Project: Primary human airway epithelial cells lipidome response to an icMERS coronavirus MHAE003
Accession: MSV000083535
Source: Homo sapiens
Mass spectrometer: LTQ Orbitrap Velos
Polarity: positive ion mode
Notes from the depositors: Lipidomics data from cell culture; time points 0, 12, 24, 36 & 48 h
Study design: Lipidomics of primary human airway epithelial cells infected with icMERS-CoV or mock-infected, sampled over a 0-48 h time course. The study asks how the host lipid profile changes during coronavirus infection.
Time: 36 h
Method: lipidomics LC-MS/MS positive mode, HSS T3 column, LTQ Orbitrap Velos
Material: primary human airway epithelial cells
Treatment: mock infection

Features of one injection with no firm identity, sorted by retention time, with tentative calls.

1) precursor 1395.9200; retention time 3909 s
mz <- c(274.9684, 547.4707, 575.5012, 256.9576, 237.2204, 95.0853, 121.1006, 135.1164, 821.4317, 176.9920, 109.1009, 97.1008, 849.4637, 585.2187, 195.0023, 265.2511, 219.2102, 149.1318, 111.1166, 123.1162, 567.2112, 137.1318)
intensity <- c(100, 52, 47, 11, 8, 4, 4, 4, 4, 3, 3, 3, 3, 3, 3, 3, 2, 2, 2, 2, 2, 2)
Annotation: Likely formula C75H138O17P2 ([M+Na]+, ion C75H138NaO17P2+). Likely class: Glycerophospholipids.
Annotated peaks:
  m/z 274.9684 C3H10NaO9P2+
  m/z 256.9576 C3H8NaO8P2+
  m/z 237.2204 C16H29O+
  m/z 135.1164 C10H15+
  m/z 121.1006 C9H13+
  m/z 95.0853 C7H11+

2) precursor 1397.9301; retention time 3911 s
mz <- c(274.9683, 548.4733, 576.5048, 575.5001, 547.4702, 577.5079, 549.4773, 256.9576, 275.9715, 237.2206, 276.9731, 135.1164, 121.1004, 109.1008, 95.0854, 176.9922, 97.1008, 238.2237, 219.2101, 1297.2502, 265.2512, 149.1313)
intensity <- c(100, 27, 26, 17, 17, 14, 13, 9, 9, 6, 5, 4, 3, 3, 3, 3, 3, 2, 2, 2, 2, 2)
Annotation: Ion formula probably C75H138NaO17P2+. What was isolated is the M+2 isotope of that ion.

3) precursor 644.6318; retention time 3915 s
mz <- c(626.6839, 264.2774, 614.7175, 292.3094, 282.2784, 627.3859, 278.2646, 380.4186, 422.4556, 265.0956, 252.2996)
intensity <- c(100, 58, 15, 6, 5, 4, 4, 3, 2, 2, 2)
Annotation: Ion formula C43H82NO2+; adduct and structure open. This scan alone may not settle the call. Some main peaks are unassigned, so the spectrum may be mixed.

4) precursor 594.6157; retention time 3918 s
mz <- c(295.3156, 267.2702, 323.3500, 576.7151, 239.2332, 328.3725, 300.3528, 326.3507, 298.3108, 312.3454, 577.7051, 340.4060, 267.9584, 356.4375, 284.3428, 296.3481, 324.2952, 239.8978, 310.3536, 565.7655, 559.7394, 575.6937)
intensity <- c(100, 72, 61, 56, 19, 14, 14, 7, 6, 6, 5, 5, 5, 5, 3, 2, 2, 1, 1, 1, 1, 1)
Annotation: Ion formula probably C39H80NO2+. This scan alone may not settle the call. Some main peaks are unassigned, so the spectrum may be mixed.

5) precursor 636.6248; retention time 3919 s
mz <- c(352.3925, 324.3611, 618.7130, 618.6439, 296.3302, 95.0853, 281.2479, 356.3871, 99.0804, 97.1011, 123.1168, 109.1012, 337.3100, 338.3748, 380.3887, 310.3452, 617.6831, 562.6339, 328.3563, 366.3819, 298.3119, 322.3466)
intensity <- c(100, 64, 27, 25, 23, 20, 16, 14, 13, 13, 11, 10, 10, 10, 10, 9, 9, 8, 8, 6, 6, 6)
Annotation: Ion formula probably C41H82NO3+.
Annotated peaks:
  m/z 380.3887 C25H50NO+
  m/z 356.3871 C23H50NO+
  m/z 352.3925 C24H50N+
  m/z 338.3748 C23H48N+
  m/z 337.3100 C22H41O2+
  m/z 328.3563 C21H46NO+
  m/z 324.3611 C22H46N+
  m/z 322.3466 C22H44N+
  m/z 310.3452 C21H44N+
  m/z 296.3302 C20H42N+
  m/z 281.2479 C18H33O2+
  m/z 123.1168 C9H15+
  m/z 109.1012 C8H13+
  m/z 99.0804 C6H11O+
  m/z 97.1011 C7H13+
  m/z 95.0853 C7H11+

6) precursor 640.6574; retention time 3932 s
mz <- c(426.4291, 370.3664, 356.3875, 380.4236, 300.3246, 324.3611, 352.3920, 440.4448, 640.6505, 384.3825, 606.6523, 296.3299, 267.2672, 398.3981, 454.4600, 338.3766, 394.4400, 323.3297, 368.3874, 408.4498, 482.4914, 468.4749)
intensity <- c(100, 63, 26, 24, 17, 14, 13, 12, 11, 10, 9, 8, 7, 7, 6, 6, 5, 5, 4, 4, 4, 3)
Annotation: Ion formula probably C41H86NO3+.
Annotated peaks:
  m/z 454.4600 C29H60NO2+ loss of C12H26O
  m/z 440.4448 C28H58NO2+
  m/z 426.4291 C27H56NO2+
  m/z 398.3981 C25H52NO2+
  m/z 394.4400 C27H56N+
  m/z 384.3825 C24H50NO2+
  m/z 380.4236 C26H54N+
  m/z 370.3664 C23H48NO2+
  m/z 368.3874 C24H50NO+
  m/z 356.3875 C23H50NO+
  m/z 352.3920 C24H50N+
  m/z 338.3766 C23H48N+
  m/z 324.3611 C22H46N+
  m/z 323.3297 C22H43O+
  m/z 300.3246 C19H42NO+
  m/z 296.3299 C20H42N+
  m/z 267.2672 C18H35O+

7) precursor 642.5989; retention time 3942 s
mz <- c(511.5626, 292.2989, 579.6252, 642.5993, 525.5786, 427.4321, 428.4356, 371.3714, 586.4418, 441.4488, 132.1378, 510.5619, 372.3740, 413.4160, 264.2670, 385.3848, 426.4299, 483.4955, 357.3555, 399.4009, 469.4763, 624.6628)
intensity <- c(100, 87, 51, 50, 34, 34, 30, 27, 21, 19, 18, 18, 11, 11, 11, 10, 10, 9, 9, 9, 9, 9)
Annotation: Ion formula probably C39H80NO5+.

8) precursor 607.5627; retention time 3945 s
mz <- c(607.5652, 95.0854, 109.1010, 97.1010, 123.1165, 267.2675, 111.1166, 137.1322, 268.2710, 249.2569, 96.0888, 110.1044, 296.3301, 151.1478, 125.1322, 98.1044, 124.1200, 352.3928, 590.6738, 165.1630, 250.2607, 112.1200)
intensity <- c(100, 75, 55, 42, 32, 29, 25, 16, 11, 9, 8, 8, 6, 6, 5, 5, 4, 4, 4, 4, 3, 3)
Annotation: Ion formula C39H75O4+; adduct and structure open. Likely class: Glycerolipids.
Annotated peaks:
  m/z 607.5652 C39H75O4+ precursor
  m/z 267.2675 C18H35O+
  m/z 249.2569 C18H33+
  m/z 165.1630 C12H21+
  m/z 151.1478 C11H19+
  m/z 137.1322 C10H17+
  m/z 125.1322 C9H17+
  m/z 123.1165 C9H15+
  m/z 111.1166 C8H15+
  m/z 109.1010 C8H13+
  m/z 97.1010 C7H13+
  m/z 95.0854 C7H11+

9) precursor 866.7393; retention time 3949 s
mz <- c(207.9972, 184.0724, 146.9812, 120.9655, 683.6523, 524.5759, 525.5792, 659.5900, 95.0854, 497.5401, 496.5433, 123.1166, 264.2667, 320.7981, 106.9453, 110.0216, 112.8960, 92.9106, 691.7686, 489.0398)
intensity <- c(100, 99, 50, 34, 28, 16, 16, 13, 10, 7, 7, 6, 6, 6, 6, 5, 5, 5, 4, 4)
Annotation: Fragments with one fitting formula: 123.1166 C9H15+, 95.0854 C7H11+. No formula scored well. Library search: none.

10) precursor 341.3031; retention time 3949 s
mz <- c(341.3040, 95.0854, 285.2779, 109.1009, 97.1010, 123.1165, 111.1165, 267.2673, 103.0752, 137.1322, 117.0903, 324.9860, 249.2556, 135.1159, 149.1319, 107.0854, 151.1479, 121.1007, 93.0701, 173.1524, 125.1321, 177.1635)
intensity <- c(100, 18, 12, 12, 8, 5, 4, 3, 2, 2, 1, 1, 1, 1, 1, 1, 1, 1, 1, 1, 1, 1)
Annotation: Likely formula C21H40O3 ([M+H]+, ion C21H41O3+).
Annotated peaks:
  m/z 341.3040 C21H41O3+ precursor
  m/z 285.2779 C18H37O2+ loss of C3H4O
  m/z 267.2673 C18H35O+ loss of C3H6O2
  m/z 249.2556 C18H33+ loss of C3H8O3
  m/z 151.1479 C11H19+ loss of C10H22O3
  m/z 149.1319 C11H17+ loss of C10H24O3
  m/z 137.1322 C10H17+
  m/z 135.1159 C10H15+
  m/z 123.1165 C9H15+
  m/z 117.0903 C6H13O2+
  m/z 111.1165 C8H15+
  m/z 109.1009 C8H13+
  m/z 107.0854 C8H11+
  m/z 103.0752 C5H11O2+
  m/z 97.1010 C7H13+
  m/z 95.0854 C7H11+

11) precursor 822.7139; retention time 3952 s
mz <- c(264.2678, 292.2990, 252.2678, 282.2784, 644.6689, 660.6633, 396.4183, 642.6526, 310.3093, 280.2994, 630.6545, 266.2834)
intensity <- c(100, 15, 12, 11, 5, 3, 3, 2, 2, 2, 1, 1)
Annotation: A weak lead: HexCer 44:1;O2, C50H97NO8, [M+H-H2O]+.
Annotated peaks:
  m/z 644.6689 C44H86NO+ loss of C6H10O6
  m/z 292.2990 C20H38N+
  m/z 282.2784 C18H36NO+
  m/z 264.2678 C18H34N+
  m/z 252.2678 C17H34N+

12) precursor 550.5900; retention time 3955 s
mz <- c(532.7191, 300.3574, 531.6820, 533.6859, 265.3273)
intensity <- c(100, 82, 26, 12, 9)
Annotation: Ion formula probably C37H76NO+.

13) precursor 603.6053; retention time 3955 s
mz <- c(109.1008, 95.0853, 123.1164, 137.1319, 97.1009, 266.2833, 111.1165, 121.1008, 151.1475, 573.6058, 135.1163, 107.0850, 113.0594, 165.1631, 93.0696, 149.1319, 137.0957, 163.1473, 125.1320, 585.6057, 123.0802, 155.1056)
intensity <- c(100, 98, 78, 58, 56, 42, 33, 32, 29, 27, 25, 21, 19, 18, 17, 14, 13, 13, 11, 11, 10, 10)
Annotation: Tentative formulas, best first: C41H79O2+ (score 0.56, explains 87%). If C41H79O2+: peaks explained: 165.1631 C12H21+, 163.1473 C12H19+, 155.1056 C9H15O2+, 151.1475 C11H19+, 149.1319 C11H17+, 137.1319 C10H17+, 137.0957 C9H13O+, 135.1163 C10H15+, 125.1320 C9H17+, 123.1164 C9H15+, 123.0802 C8H11O+, 121.1008 C9H13+, 113.0594 C6H9O2+, 111.1165 C8H15+, 109.1008 C8H13+, 107.0850 C8H11+, 97.1009 C7H13+, 95.0853 C7H11+, 93.0696 C7H9+. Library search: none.

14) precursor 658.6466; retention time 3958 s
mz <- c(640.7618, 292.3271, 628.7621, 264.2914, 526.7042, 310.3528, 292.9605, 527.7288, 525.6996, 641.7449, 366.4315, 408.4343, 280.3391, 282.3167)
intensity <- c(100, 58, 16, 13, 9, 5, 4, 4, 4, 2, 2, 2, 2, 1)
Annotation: Ion formula C44H84NO2+; adduct and structure open. This scan alone may not settle the call. Some main peaks are unassigned, so the spectrum may be mixed.

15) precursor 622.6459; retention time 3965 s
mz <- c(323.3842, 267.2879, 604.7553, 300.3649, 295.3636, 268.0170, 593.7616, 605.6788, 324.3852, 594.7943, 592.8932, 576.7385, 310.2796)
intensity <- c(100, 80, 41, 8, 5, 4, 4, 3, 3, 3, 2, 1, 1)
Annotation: Ion formula probably C41H84NO2+. This scan alone may not settle the call. Some main peaks are unassigned, so the spectrum may be mixed.

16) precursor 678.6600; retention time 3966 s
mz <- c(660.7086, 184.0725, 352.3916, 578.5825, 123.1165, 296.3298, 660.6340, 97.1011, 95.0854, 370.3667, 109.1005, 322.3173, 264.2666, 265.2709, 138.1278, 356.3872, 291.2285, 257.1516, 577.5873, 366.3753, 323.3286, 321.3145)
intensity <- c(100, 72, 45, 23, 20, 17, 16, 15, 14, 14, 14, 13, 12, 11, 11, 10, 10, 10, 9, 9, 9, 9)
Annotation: Fragments with one fitting formula: 138.1278 C9H16N+, 123.1165 C9H15+, 109.1005 C8H13+, 97.1011 C7H13+, 95.0854 C7H11+. No formula scored well. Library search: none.

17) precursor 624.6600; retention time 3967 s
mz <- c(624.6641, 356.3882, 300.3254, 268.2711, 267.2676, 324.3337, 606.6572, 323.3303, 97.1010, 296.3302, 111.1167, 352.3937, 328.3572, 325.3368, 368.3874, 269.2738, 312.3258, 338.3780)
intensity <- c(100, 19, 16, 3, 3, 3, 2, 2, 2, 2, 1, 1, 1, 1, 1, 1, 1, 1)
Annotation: Tentative formulas, best first: C41H86NO2+ (score 0.69, explains 80%). If C41H86NO2+: fragment formulas: 606.6572 C41H84NO+, 356.3882 C23H50NO+, 352.3937 C24H50N+, 328.3572 C21H46NO+, 323.3303 C22H43O+, 300.3254 C19H42NO+, 296.3302 C20H42N+, 267.2676 C18H35O+, 111.1167 C8H15+, 97.1010 C7H13+. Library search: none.

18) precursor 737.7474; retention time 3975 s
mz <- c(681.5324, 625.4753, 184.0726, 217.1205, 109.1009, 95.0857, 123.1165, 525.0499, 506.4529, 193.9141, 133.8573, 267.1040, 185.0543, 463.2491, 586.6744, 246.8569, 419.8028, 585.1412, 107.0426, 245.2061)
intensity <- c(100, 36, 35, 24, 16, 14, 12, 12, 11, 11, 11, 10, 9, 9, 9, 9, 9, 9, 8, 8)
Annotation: Fragments with one fitting formula: 123.1165 C9H15+, 109.1009 C8H13+, 95.0857 C7H11+. No formula scored well. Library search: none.

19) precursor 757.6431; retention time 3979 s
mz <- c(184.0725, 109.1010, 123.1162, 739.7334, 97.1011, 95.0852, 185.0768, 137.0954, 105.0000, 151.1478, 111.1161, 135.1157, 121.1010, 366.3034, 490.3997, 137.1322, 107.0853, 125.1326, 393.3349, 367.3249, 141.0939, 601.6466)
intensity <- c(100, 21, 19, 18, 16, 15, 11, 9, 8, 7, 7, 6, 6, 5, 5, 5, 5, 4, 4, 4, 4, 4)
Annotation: Fragments with one fitting formula: 151.1478 C11H19+, 137.1322 C10H17+, 123.1162 C9H15+, 121.1010 C9H13+, 111.1161 C8H15+, 109.1010 C8H13+, 97.1011 C7H13+, 95.0852 C7H11+. No formula scored well. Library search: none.

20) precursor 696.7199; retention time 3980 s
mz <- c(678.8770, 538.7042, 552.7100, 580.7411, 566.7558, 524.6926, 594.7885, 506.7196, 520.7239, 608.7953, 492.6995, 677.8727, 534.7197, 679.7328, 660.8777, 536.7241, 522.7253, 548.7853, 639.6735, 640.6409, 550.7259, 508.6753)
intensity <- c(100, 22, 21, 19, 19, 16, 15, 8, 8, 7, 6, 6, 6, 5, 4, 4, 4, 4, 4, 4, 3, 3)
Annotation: Reads as inorganic or metal-containing ion. This scan alone may not settle the call.

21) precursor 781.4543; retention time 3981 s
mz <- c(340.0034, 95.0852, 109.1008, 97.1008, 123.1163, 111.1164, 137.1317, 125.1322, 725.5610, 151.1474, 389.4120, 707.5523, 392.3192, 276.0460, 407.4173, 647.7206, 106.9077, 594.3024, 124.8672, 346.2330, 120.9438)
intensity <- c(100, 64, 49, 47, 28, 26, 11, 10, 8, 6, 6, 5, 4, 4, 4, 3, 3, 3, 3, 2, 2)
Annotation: Fragments with one fitting formula: 151.1474 C11H19+, 137.1317 C10H17+, 125.1322 C9H17+, 123.1163 C9H15+, 111.1164 C8H15+, 109.1008 C8H13+, 97.1008 C7H13+, 95.0852 C7H11+. No formula scored well. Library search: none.

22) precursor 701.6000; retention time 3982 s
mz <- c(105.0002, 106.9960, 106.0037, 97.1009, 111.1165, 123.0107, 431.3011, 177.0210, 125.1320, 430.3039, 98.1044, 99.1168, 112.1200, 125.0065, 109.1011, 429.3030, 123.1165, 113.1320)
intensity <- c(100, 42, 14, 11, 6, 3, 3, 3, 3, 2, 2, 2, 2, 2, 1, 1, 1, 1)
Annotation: Fragments with one fitting formula: 111.1165 C8H15+, 97.1009 C7H13+. No formula scored well. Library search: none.
